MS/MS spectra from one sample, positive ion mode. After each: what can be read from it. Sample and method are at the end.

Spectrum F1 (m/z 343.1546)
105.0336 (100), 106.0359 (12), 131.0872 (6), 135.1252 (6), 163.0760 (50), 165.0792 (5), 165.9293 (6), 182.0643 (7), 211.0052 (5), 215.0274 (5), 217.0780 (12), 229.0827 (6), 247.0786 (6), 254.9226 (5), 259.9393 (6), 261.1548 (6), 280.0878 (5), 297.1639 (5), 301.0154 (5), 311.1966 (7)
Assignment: Tentatively Di(propylene glycol) dibenzoate, CC(COCC(C)OC(=O)c1ccccc1)OC(=O)c1ccccc1 (C20H22O5, [M+H]+). Estimated probability 0.57. Elutes at 0.1 min.
Ranked candidates for C20H22O5 [M+H]+: Di(propylene glycol) dibenzoate, CC(COCC(C)OC(=O)c1ccccc1)OC(=O)c1ccccc1: 57%; 2-(2-benzoyloxypropoxy)propyl benzoate, CC(COC(=O)c1ccccc1)OCC(C)OC(=O)c1ccccc1: 15%; 3-(3-benzoyloxypropoxy)propyl benzoate, O=C(OCCCOCCCOC(=O)c1ccccc1)c1ccccc1: 11%; 2-(1-benzoyloxypropan-2-yloxy)propyl benzoate, CC(COC(=O)c1ccccc1)OC(C)COC(=O)c1ccccc1: 6%; none of these: 11%
Fragment ions: 163.0760 = C10H11O2+ (C10H12O3 lost); 105.0336 = C7H5O+

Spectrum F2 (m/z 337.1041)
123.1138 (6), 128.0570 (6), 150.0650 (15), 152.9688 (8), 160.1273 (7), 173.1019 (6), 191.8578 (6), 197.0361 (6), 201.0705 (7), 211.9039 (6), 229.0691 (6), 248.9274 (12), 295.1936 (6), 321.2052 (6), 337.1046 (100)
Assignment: Ion formula C18H18NaO5+; adduct and structure open. This ion alone may not settle the call. Elutes at 2.7 min.

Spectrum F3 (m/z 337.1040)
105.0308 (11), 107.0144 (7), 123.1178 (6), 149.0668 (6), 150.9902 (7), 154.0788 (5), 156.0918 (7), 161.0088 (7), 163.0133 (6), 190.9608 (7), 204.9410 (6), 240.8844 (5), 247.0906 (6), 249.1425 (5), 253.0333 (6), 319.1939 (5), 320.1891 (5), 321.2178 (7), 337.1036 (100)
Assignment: Ion formula C18H18NaO5+; adduct and structure open. This ion alone may not settle the call. Elutes at 3.3 min.

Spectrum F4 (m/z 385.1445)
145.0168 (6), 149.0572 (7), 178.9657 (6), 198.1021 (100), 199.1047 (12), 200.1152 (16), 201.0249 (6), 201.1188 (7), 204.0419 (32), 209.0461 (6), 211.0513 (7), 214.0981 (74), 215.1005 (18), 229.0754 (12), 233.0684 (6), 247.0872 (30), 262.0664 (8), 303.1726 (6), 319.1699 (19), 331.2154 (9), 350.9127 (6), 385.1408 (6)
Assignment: Ion C18H21N6O2S+, likely [M+H]+ of C18H20N6O2S; structure open. Estimated probability 0.76. Elutes at 4.4 min.
Ranked candidates for C18H20N6O2S [M+H]+: Cc1cc(C)nc(Nc2ccc(S(=O)(=O)Nc3nc(C)cc(C)n3)cc2)n1 (in silico): 19%; none of these: 81%
Fragment ions: 385.1408 = precursor; 247.0872 = C16H11N2O+ (C2H10N4OS lost); 214.0981 = C12H12N3O+ (C6H9N3OS lost); 211.0513 = C12H7N2O2+ (C6H14N4S lost); 200.1152 = C7H14N5O2+ (C11H7NS lost)

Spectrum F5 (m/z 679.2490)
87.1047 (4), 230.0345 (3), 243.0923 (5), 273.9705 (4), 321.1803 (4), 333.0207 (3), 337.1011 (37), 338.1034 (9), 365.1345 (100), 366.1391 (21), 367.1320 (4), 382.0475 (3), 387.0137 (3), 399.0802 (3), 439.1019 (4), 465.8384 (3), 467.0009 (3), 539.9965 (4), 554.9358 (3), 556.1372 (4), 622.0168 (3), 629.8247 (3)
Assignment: Tentative formulas, best first: C35H39N2O12+, score 0.11. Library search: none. Elutes at 4.6 min.

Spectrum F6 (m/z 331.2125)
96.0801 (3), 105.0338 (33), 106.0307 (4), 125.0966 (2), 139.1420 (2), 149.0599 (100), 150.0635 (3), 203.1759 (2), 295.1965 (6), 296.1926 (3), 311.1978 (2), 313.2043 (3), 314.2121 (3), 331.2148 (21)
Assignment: Tentative formulas, best first: C17H31O6+, score 0.70; C18H27N4O2+, score 0.17. Top candidate: [M+H]+ of C17H30O6. Assuming C17H31O6+: fragment formulas: 149.0599 C9H9O2+, 105.0338 C7H5O+. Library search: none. Elutes at 6.9 min.

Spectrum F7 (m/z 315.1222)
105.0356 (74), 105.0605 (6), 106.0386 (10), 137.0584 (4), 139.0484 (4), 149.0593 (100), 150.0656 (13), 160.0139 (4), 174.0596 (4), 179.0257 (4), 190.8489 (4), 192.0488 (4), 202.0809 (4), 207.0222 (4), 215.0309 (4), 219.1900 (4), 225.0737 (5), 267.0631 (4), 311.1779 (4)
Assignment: Tentatively Diethylene glycol dibenzoate, O=C(OCCOCCOC(=O)c1ccccc1)c1ccccc1 or a related isomer (C18H18O5, [M+H]+). This scan alone may not settle the call. Estimated probability 0.68. Elutes at 7.6 min.
Ranked candidates for C18H18O5 [M+H]+: Diethylene glycol dibenzoate, O=C(OCCOCCOC(=O)c1ccccc1)c1ccccc1: 28%; none of these: 72%
Fragment ions: 149.0593 = C9H9O2+ (C9H10O3 lost)

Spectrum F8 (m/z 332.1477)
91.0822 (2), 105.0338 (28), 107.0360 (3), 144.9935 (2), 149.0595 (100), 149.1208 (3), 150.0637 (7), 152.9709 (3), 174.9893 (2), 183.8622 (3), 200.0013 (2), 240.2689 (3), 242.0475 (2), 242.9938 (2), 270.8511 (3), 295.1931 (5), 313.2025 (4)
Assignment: Tentative formulas, best first: C18H22NO5+, score 0.22. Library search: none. Elutes at 7.8 min.

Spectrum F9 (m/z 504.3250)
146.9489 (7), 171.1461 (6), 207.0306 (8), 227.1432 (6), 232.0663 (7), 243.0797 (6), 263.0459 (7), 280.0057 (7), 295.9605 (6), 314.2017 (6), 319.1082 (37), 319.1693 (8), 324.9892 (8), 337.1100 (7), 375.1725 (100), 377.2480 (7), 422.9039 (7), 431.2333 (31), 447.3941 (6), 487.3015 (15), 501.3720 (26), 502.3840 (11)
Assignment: Tentatively CC(C)(C)c1cc2c(c(C(C)(C)C)c1)OP(=O)(O)Oc1c(cc(C(C)(C)C)cc1C(C)(C)C)C2 (C29H43O4P, [M+NH4]+). Estimated probability 0.58. Elutes at 8.0 min.
Ranked candidates for C29H43O4P [M+NH4]+: CC(C)(C)c1cc2c(c(C(C)(C)C)c1)OP(=O)(O)Oc1c(cc(C(C)(C)C)cc1C(C)(C)C)C2: 58%; none of these: 42%
Fragment ions: 431.2333 = C25H36O4P+ (C4H11N lost); 375.1725 = C21H28O4P+ (C8H19N lost); 319.1082 = C17H20O4P+ (C12H27N lost); 263.0459 = C13H12O4P+; 243.0797 = C18H11O+; 227.1432 = C16H19O+

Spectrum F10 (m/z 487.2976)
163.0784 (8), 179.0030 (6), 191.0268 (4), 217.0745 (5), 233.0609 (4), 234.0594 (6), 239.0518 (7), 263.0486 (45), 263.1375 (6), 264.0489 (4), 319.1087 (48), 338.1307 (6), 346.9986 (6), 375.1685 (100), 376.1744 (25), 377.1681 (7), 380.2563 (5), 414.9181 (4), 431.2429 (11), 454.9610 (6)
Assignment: Ion formula probably C29H44O4P+. This ion alone may not settle the call. Elutes at 8.0 min.

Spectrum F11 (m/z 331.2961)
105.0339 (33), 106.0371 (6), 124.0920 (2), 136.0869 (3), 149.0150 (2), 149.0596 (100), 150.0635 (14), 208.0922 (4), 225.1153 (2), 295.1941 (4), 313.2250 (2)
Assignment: Tentative formulas, best first: C18H39N2O3+, score 0.22. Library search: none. Elutes at 8.0 min.

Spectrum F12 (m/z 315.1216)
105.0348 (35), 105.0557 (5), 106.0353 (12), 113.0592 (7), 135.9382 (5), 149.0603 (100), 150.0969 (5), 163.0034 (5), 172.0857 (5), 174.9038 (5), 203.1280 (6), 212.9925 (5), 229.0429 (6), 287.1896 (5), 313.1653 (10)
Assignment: [M+H]+ of C18H18O5; probably Diethylene glycol dibenzoate, O=C(OCCOCCOC(=O)c1ccccc1)c1ccccc1 or a near isomer. Estimated probability 0.73. Elutes at 8.6 min.
Ranked candidates for C18H18O5 [M+H]+: Diethylene glycol dibenzoate, O=C(OCCOCCOC(=O)c1ccccc1)c1ccccc1: 44%; none of these: 56%
Fragment ions: 149.0603 = C9H9O2+ (C9H10O3 lost); 113.0592 = C6H9O2+

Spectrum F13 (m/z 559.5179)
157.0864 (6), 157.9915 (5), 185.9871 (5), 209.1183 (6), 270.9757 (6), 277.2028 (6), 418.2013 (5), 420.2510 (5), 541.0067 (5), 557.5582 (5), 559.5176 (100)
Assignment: Ion formula probably C34H68N2NaO2+. This ion alone may not settle the call. Elutes at 11.2 min.

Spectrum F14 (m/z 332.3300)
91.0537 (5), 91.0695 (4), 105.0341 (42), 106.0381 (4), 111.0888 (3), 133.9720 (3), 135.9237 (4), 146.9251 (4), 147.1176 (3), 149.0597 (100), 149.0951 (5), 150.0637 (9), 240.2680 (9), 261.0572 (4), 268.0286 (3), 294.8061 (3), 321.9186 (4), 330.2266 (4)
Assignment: Ion formula probably C23H42N+. Some main peaks are unassigned, so the spectrum may be mixed. Elutes at 11.5 min.

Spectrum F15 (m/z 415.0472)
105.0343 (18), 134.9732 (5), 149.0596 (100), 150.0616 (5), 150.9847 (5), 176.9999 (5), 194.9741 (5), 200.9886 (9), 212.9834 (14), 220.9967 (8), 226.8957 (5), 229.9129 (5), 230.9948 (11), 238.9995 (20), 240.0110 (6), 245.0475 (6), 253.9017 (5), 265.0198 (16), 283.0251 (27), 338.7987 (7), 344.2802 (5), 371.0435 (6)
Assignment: Ion C15H16ClN4O6S+, likely [M+H]+ of C15H15ClN4O6S; structure open. Estimated probability 0.77. Elutes at 12.5 min.
Ranked candidates for C15H15ClN4O6S [M+H]+: CCOC(=O)c1ccccc1S(=O)(=O)NC(=O)Nc1nc(Cl)cc(OC)n1: 47%; none of these: 53%
Fragment ions: 283.0251 = C7H12ClN4O4S+ (C8H4O2 lost); 105.0343 = C7H5O+

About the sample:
Acquired on: maXis
Run type: blank
Method: positive ESI, C18 RP-UPLC, maXis Impact, methanol blank
Keywords: breast milk, GNPS, SEED CMI
MassIVE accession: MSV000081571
